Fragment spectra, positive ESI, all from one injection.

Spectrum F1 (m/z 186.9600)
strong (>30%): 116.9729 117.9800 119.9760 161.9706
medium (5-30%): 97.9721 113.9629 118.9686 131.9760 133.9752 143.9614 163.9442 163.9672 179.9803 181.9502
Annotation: Reads as inorganic or metal-containing ion. RT = 15.0 min

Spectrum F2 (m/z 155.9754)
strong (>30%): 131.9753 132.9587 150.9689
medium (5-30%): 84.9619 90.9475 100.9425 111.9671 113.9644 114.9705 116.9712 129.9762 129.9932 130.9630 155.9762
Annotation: Reads as inorganic or metal-containing ion. RT = 15.0 min

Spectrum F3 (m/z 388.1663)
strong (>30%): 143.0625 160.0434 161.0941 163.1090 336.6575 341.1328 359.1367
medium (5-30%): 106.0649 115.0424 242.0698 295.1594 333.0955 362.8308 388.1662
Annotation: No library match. No confident formula. Low-mass fragments fit 106.0649 C7H8N+. RT = 15.0 min

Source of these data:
Organism: Mus musculus
Acquired on: maXis
Strain: FVB
Time: 5 months
Antibiotics: none
Extract: ethanol-water (9:1)
Treatment: normal chow diet
Health: FVB none
Method: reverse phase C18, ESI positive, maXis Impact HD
Material: feces
Data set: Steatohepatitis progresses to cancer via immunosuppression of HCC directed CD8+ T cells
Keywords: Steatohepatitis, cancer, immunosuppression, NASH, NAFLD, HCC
